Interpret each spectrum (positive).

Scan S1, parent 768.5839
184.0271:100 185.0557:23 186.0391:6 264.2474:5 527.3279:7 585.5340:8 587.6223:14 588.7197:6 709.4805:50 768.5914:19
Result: Ion formula probably C44H81NO7P+. The selected precursor is its M+2 isotope peak. Retention time: 1171 s.

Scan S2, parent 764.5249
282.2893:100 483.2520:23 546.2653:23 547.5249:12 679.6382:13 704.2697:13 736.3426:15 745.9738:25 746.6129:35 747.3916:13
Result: Ion formula probably C43H75NO8P+. Retention time: 755 s.

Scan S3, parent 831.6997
125.0004:5 [C2H6O4P+] 184.0742:100 [C5H15NO4P+] 185.0777:7
Result: Likely formula C47H95N2O7P ([M+H]+, ion C47H96N2O7P+). Confidence 0.85. Retention time: 1343 s.

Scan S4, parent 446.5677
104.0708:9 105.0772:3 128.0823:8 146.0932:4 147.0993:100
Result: By mass alone: 128.0823 C5H10N3O+, 104.0708 C4H10NO2+. No formula scored well. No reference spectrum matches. Retention time: 705 s.

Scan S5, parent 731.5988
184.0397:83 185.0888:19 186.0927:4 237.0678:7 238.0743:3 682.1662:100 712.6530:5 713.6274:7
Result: Ion formula probably C41H82N2O6P+. The selected precursor is its M+2 isotope peak. Retention time: 1103 s.

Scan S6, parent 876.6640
97.1013:8 [C7H13+] 111.1171:5 [C8H15+] 117.0914:15 [C6H13O2+] 131.0708:7 [C6H11O3+] 133.0864:100 [C6H13O3+] 175.0972:6 [C8H15O4+] 177.1127:34 [C8H17O4+] 221.1391:5 [C10H21O5+] 269.2848:2 313.3114:4
Result: Likely formula C44H90O15 ([M+NH4]+, ion C44H94NO15+). Likely class: Organooxygen compounds. Confidence 0.84. Retention time: 559 s.
Possible structures for C44H90O15 [M+NH4]+ (probability): 48% CCCCCCCCCCCCCCCCOCCOCCOCCOCCOCCOCCOCCOCCOCCOCCOCCOCCOCCOCCO; 52% none of these

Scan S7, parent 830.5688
146.9823:39 [C2H5NaO4P+] 339.2907:6 [C21H39O3+] 489.2396:4 625.5217:16 [C41H69O4+] 647.5035:100 771.4965:14 [C43H73NaO8P+ (C3H9N lost)] 830.5697:4 [precursor]
Result: Likely formula C46H82NO8P ([M+Na]+, ion C46H82NNaO8P+). Likely class: Glycerophospholipids. Confidence 0.78. Retention time: 1123 s.

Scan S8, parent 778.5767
387.3266:29 [C26H43O2+] 392.2922:100 [C24H40O4+•] 392.9505:3 760.6158:17
Result: Ion formula probably C45H81NO7P+. Confidence 0.82. Retention time: 1332 s.

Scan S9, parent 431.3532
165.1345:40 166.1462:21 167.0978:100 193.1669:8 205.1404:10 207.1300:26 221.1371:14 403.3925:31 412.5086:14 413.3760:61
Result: Composition C28H47O3+; not identified further. A better scan would help confirm this. Some main peaks are unassigned, so the spectrum may be mixed. Retention time: 938 s.

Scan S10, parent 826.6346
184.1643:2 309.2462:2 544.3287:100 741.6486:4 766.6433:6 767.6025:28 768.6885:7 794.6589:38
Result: Composition C47H89NO8P+; not identified further. A better scan would help confirm this. Some main peaks are unassigned, so the spectrum may be mixed. Retention time: 1263 s.

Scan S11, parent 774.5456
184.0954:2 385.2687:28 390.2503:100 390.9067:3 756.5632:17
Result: Composition C45H77NO7P+; not identified further. A better scan would help confirm this. Retention time: 1175 s.

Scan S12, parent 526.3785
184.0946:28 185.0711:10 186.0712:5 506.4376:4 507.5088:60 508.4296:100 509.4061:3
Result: Composition C26H55NO7P+; not identified further. The selected precursor is its M+2 isotope peak. Retention time: 539 s.

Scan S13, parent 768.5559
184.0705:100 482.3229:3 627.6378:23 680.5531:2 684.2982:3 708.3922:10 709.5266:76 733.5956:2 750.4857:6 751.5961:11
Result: Ion formula probably C43H79NO8P+. Retention time: 1054 s.

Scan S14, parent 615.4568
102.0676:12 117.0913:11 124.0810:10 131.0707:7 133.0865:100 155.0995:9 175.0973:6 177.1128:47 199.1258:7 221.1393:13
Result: By mass alone: 133.0865 C6H13O3+, 131.0707 C6H11O3+, 117.0913 C6H13O2+. No formula scored well. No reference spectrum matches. Retention time: 617 s.

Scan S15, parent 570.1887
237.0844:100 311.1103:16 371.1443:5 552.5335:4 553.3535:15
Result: Formula candidates: C26H33N3NaO8S+ 0.16. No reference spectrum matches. Retention time: 864 s.

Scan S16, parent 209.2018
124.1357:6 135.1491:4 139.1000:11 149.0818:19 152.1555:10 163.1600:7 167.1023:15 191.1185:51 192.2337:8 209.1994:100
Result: Precursor loses C2H6O to 163.1600. No formula scored well. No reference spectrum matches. Retention time: 837 s.

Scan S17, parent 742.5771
184.0649:100 502.3897:8 601.5828:34 [C40H75NO2+•] 682.5715:11 683.5707:7
Result: Likely formula C42H80NO7P ([M+H]+, ion C42H81NO7P+). A better scan would help confirm this. Confidence 0.74. Retention time: 1187 s.

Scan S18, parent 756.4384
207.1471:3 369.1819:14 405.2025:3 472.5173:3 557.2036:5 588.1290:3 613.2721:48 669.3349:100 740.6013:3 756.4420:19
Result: Formula candidates: C48H58N3O5+ 0.10. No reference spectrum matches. Retention time: 485 s.

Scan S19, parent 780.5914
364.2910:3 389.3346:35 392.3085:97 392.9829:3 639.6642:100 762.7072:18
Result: Ion formula probably C45H83NO7P+. Confidence 0.74. Retention time: 1343 s.

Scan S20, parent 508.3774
104.0701:100 [C4H10NO2+] 184.0530:8 421.3134:8 448.2780:24 449.3184:16 450.2112:18 473.3679:9 476.3759:10 490.3667:68 [C26H53NO5P+ (H2O lost)] 491.2411:26
Result: Ion formula probably C26H55NO6P+. Confidence 0.81. Retention time: 505 s.

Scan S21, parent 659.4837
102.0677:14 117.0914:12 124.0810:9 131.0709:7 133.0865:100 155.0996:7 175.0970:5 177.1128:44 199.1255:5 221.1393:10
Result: By mass alone: 133.0865 C6H13O3+, 131.0709 C6H11O3+, 117.0914 C6H13O2+. No formula scored well. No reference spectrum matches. Retention time: 604 s.

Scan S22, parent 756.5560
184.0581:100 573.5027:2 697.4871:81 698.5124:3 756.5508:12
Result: Ion formula probably C42H79NO8P+. A better scan would help confirm this. Retention time: 1034 s.

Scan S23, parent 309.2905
95.0856:8 [C7H11+] 97.1012:10 [C7H13+] 109.1014:8 [C8H13+] 111.1171:6 [C8H15+ (C11H22N2O lost)] 123.1172:7 [C9H15+ (C10H22N2O lost)] 137.1330:4 [C10H17+ (C9H20N2O lost)] 249.2587:5 [C18H33+ (CH4N2O lost)] 266.2852:87 [C18H36N+ (HNCO lost)] 292.2646:4 [C19H34NO+ (NH3 lost)] 309.2910:100 [precursor]
Result: Tentatively [(9Z,12Z)-octadeca-9,12-dienyl]urea, CCCCCC=CCC=CCCCCCCCCNC(N)=O or a related isomer (C19H36N2O, [M+H]+). Likely class: Carboximidic acids and derivatives. Confidence 0.52. Retention time: 595 s.
Possible structures for C19H36N2O [M+H]+ (probability): 52% [(9Z,12Z)-octadeca-9,12-dienyl]urea, CCCCCC=CCC=CCCCCCCCCNC(N)=O; 48% none of these

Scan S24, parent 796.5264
162.9563:100 [C2H5KO4P+] 184.0740:36 575.5055:20 [C37H67O4+] 613.4597:4 737.4529:51 [C39H71KO8P+ (C3H9N lost)]
Result: Ion formula probably C42H80KNO8P+. Confidence 0.50. Retention time: 1129 s.

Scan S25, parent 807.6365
146.9823:11 [C2H5NaO4P+] 262.2540:2 264.2695:2 584.5784:3 602.5892:2 624.5712:100 [C40H75NNaO2+ (C5H14NO4P lost)] 748.5635:30 [C42H80NNaO6P+ (C3H9N lost)] 807.6373:2 [precursor]
Result: A weak lead: SM 40:2;O2, C45H89N2O6P, [M+Na]+. Confidence 0.51. Retention time: 1327 s.

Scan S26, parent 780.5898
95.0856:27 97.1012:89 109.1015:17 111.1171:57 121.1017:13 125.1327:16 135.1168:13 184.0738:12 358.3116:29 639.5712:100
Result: Precursor loses C2H8NO4P to 639.5712. By mass alone: 135.1168 C10H15+, 125.1327 C9H17+, 121.1017 C9H13+, 111.1171 C8H15+, 109.1015 C8H13+, 97.1012 C7H13+, 95.0856 C7H11+. No formula scored well. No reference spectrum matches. Retention time: 1295 s.

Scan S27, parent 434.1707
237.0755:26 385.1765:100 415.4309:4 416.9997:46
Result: Ion formula probably C23H21N7NaO+. Retention time: 602 s.

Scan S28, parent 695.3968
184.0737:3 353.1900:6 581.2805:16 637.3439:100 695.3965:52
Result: Formula candidates: C32H59N2O14+ 0.08. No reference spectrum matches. Retention time: 551 s.

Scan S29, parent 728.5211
146.9823:100 [C2H5NaO4P+] 413.2075:3 441.2395:4 [C21H39NaO6P+] 523.4738:55 [C33H63O4+] 543.4966:6 544.4997:15 545.4550:50 [C33H62NaO4+ (C5H14NO4P lost)] 668.4920:6 669.4451:15 728.5142:8 [precursor]
Result: Likely formula C38H76NO8P ([M+Na]+, ion C38H76NNaO8P+). Likely class: Glycerophospholipids. Confidence 0.90. Retention time: 1078 s.

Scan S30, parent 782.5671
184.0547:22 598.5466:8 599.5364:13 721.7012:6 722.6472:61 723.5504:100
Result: Composition C42H82NNaO8P+; not identified further. A better scan would help confirm this. Retention time: 1129 s.

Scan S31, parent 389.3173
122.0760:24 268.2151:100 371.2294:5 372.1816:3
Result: Ion formula probably C24H41N2O2+. Confidence 0.51. Retention time: 518 s.

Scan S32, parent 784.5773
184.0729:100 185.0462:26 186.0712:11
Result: Ion formula probably C44H81NO8P+. The selected precursor is its M+2 isotope peak. Confidence 0.63. Retention time: 1116 s.

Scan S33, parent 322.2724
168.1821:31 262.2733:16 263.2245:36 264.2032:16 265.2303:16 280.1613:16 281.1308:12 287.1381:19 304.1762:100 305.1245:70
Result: Composition C18H37NNaO2+; not identified further. Another ion of the same compound would help confirm this. Retention time: 536 s.

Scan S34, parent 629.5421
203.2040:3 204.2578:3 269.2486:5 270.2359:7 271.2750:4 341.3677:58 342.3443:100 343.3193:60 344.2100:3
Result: Ion formula probably C41H71O4+. The selected precursor is its M+2 isotope peak. Retention time: 1009 s.

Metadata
Acquired on: LTQ Velos ETD
Method: lipidomics LC-MS/MS positive mode
Run type: pooled QC
Title: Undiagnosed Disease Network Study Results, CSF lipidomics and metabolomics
